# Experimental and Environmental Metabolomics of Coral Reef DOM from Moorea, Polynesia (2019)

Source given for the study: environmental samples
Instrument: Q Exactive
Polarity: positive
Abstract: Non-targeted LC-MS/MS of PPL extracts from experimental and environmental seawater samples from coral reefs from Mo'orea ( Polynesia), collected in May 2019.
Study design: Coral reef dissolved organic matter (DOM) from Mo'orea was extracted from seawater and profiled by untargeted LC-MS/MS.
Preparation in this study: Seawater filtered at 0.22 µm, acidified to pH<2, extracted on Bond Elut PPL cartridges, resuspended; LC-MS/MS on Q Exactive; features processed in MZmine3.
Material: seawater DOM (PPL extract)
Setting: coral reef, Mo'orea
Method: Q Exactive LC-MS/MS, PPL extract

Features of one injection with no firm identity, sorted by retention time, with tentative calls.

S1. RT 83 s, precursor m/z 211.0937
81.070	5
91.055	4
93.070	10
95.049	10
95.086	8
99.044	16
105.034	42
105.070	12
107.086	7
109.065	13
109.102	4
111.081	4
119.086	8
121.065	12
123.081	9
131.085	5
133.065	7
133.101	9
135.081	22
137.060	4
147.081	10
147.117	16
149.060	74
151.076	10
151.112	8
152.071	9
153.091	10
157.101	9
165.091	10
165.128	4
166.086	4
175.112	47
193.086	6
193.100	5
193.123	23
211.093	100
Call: Best ion formula, uncertain: C9H16NaO4+.

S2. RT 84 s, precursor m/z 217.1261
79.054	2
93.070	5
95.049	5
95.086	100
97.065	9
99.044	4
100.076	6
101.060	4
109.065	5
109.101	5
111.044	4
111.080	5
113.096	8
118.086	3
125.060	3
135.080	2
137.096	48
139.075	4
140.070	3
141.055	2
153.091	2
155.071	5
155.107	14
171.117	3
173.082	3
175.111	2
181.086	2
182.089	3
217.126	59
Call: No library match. Candidate ion formulas, none certain: C11H21O2S+ (79% of fragment height). Assuming C11H21O2S+: fragment formulas: 155.107 C9H15O2+, 137.096 C9H13O+, 113.096 C7H13O+, 111.080 C7H11O+, 109.101 C8H13+, 109.065 C7H9O+, 101.060 C5H9O2+, 99.044 C5H7O2+, 97.065 C6H9O+, 95.086 C7H11+, 95.049 C6H7O+, 93.070 C7H9+.

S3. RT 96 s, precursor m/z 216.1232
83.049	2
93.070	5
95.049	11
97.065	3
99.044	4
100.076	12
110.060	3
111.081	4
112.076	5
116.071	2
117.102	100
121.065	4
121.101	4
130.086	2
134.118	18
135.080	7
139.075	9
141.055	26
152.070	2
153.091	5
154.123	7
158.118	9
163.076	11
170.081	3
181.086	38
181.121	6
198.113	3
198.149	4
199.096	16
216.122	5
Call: C10H18NO4+; most likely C10H14O4 as [M+NH4]+. No structure assigned. Estimated probability 0.97.
Peak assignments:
93.070 C7H9+
95.049 C6H7O+
135.080 C9H11O+ (loss of CH7NO3)
139.075 C8H11O2+ (loss of C2H7NO2)
141.055 C7H9O3+ (loss of C3H9NO)
153.091 C9H13O2+ (loss of CH5NO2)
154.123 C9H16NO+ (loss of CH2O3)
158.118 C8H16NO2+ (loss of C2H2O2)
163.076 C10H11O2+ (loss of 2 H2O + NH3)
181.086 C10H13O3+ (loss of H2O + NH3)
199.096 C10H15O4+ (loss of NH3)
216.122 precursor

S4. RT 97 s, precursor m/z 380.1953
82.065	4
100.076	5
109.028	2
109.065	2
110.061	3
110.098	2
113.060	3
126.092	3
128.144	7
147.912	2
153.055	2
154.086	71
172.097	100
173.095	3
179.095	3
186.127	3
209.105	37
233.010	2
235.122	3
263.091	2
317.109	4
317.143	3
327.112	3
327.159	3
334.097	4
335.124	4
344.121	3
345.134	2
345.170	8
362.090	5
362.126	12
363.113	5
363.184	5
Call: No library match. No confident formula. By mass alone: 172.097 C8H14NO3+, 154.086 C8H12NO2+, 128.144 C8H18N+.

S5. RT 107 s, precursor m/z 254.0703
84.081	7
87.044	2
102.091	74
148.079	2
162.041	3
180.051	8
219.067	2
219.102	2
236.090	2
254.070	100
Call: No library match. No confident formula. By mass alone: 102.091 C5H12NO+, 84.081 C5H10N+.

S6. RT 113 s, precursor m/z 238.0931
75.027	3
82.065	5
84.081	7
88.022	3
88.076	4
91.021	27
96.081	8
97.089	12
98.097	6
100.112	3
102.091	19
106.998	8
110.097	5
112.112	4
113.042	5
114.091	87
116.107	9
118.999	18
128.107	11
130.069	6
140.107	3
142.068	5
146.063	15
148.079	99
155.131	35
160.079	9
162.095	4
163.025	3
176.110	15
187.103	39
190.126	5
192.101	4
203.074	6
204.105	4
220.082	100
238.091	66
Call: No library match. Candidate ion formulas, none certain: C9H20NO2S2+ (97% of fragment height). The first would be C9H19NO2S2 as [M+H]+. Assuming C9H20NO2S2+: assigned ions: 220.082 C9H18NOS2+, 190.126 C9H20NOS+, 176.110 C8H18NOS+, 160.079 C7H14NOS+, 148.079 C6H14NOS+, 146.063 C6H12NOS+, 142.068 C7H12NS+, 130.069 C6H12NS+, 128.107 C7H14NO+, 118.999 C4H7S2+, 116.107 C6H14NO+, 114.091 C6H12NO+, 113.042 C6H9S+, 112.112 C7H14N+, 110.097 C7H12N+, 106.998 C3H7S2+, 102.091 C5H12NO+, 98.097 C6H12N+, 96.081 C6H10N+, 91.021 C3H7OS+, 88.076 C4H10NO+, 84.081 C5H10N+, 82.065 C5H8N+. Neutral losses: H2O to 220.082.

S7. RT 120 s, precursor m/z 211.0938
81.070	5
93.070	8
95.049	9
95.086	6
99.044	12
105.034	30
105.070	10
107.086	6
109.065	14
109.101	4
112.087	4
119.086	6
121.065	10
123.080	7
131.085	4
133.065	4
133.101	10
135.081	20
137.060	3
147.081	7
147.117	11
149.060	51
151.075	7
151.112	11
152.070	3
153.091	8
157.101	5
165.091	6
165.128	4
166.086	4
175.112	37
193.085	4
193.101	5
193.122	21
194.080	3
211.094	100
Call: Best ion formula, uncertain: C9H16NaO4+.

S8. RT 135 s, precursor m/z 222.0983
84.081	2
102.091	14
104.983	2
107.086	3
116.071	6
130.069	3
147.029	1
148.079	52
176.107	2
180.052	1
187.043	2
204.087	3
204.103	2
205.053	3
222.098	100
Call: Best ion formula, uncertain: C9H20NOS2+. This spectrum alone may not be enough to confirm it. Estimated probability 0.68.
Chance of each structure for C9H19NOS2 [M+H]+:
CC(O)CN1CC(C)SSC(C)C1 (in silico): 0.11
other: 0.89
Peak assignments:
102.091 C5H12NO+
107.086 C8H11+
130.069 C6H12NS+ (loss of C3H8OS)
148.079 C6H14NOS+ (loss of C3H6S)
204.087 C9H18NS2+ (loss of H2O)
222.098 precursor

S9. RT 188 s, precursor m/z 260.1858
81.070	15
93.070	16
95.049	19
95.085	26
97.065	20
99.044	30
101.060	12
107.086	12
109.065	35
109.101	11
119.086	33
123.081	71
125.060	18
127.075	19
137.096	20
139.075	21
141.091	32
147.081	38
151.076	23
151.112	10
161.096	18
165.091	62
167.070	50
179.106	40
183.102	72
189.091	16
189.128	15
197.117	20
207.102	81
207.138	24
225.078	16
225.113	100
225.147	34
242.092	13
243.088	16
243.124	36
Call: C13H26NO4+; most likely C13H22O4 as [M+NH4]+. No structure assigned. Estimated probability 0.87.
Peak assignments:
81.070 C6H9+
93.070 C7H9+
95.049 C6H7O+
95.085 C7H11+
97.065 C6H9O+
99.044 C5H7O2+
101.060 C5H9O2+
107.086 C8H11+
109.065 C7H9O+
109.101 C8H13+
119.086 C9H11+
125.060 C7H9O2+
127.075 C7H11O2+
137.096 C9H13O+
139.075 C8H11O2+
141.091 C8H13O2+
147.081 C10H11O+
151.112 C10H15O+
161.096 C11H13O+ (loss of C2H13NO3)
165.091 C10H13O2+ (loss of C3H13NO2)
179.106 C11H15O2+ (loss of C2H11NO2)
183.102 C10H15O3+ (loss of C3H11NO)
189.128 C13H17O+ (loss of H9NO3)
197.117 C11H17O3+ (loss of C2H9NO)
207.138 C13H19O2+ (loss of 2 H2O + NH3)

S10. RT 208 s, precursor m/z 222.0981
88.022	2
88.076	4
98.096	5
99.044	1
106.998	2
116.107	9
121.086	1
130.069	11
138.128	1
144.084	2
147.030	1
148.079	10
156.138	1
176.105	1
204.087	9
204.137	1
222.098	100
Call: C9H20NOS2+; most likely C9H19NOS2 as [M+H]+. No structure assigned. Estimated probability 0.78.
Chance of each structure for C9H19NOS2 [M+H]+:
CC(O)CN1CC(C)SSC(C)C1 (in silico): 0.17
other: 0.83
Peak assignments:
88.022 C3H6NS+
88.076 C4H10NO+
98.096 C6H12N+
106.998 C3H7S2+
116.107 C6H14NO+
130.069 C6H12NS+ (loss of C3H8OS)
138.128 C9H16N+ (loss of H4OS2)
144.084 C7H14NS+ (loss of C2H6OS)
147.030 C6H11S2+ (loss of C3H9NO)
148.079 C6H14NOS+ (loss of C3H6S)
156.138 C9H18NO+ (loss of H2S2)
204.087 C9H18NS2+ (loss of H2O)
222.098 precursor

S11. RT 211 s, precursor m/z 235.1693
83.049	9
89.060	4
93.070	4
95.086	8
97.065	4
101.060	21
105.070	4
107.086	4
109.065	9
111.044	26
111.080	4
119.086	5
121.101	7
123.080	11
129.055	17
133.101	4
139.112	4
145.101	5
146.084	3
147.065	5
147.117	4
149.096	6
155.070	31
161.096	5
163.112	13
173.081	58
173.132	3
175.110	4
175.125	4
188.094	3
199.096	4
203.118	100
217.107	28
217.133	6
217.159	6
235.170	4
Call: Best ion formula, uncertain: C15H23O2+. Much of the strong signal is not assigned to this ion.

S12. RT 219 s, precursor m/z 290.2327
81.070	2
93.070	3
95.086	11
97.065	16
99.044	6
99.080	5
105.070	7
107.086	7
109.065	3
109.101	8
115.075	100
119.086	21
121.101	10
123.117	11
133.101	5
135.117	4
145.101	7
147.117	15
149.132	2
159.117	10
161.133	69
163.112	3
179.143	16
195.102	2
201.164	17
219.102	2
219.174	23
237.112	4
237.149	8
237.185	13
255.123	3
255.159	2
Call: C15H32NO4+; most likely C15H28O4 as [M+NH4]+. No structure assigned. Estimated probability 0.87.
Peak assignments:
95.086 C7H11+
97.065 C6H9O+
99.044 C5H7O2+
99.080 C6H11O+
105.070 C8H9+
107.086 C8H11+
109.101 C8H13+
115.075 C6H11O2+
119.086 C9H11+
123.117 C9H15+
133.101 C10H13+
135.117 C10H15+
145.101 C11H13+
147.117 C11H15+
159.117 C12H15+
161.133 C12H17+
179.143 C12H19O+
201.164 C15H21+ (loss of H11NO4)
219.174 C15H23O+ (loss of H9NO3)
237.185 C15H25O2+ (loss of 2 H2O + NH3)

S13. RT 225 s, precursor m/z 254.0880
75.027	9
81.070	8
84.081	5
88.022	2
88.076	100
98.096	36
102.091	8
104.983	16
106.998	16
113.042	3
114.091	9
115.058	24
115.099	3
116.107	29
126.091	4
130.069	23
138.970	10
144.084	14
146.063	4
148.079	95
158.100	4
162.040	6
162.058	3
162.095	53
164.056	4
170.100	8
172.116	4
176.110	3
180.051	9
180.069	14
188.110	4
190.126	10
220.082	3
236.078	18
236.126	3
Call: Best ion formula, uncertain: C9H20NO3S2+. Estimated probability 0.63.
Peak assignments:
75.027 C3H7S+
81.070 C6H9+
84.081 C5H10N+
88.076 C4H10NO+
98.096 C6H12N+
102.091 C5H12NO+
104.983 C3H5S2+
106.998 C3H7S2+
114.091 C6H12NO+
115.058 C6H11S+
116.107 C6H14NO+
126.091 C7H12NO+
130.069 C6H12NS+
144.084 C7H14NS+
148.079 C6H14NOS+
162.040 C6H12NS2+ (loss of C3H8O3)
162.095 C7H16NOS+ (loss of C2H4O2S)
164.056 C6H14NS2+ (loss of C3H6O3)
170.100 C9H16NS+ (loss of H4O3S)
172.116 C9H18NS+ (loss of H2O3S)
180.051 C6H14NOS2+ (loss of C3H6O2)
180.069 C6H14NO3S+ (loss of C3H6S)
188.110 C9H18NOS+ (loss of H2O2S)
190.126 C9H20NOS+ (loss of O2S)
236.078 C9H18NO2S2+ (loss of H2O)

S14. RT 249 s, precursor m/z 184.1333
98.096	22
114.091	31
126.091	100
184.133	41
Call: C10H18NO2+; most likely C10H17NO2 as [M+H]+. No structure assigned. Estimated probability 0.80.
Chance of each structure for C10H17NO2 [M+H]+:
1-(3-oxobutyl)azepan-2-one, CC(=O)CCN1CCCCCC1=O: 0.32
other: 0.68
Peak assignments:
98.096 C6H12N+ (loss of C4H6O2)
114.091 C6H12NO+ (loss of C4H6O)
126.091 C7H12NO+ (loss of C3H6O)
184.133 precursor

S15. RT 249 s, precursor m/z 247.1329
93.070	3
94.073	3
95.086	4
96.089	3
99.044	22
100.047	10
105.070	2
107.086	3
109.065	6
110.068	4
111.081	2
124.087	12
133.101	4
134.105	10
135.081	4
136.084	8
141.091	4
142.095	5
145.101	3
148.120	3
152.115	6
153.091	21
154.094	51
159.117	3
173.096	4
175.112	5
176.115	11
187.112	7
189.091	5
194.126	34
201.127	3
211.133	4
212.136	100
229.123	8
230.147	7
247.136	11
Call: Best ion formula, uncertain: C15H19O3+. Much of the strong signal is not assigned to this ion.
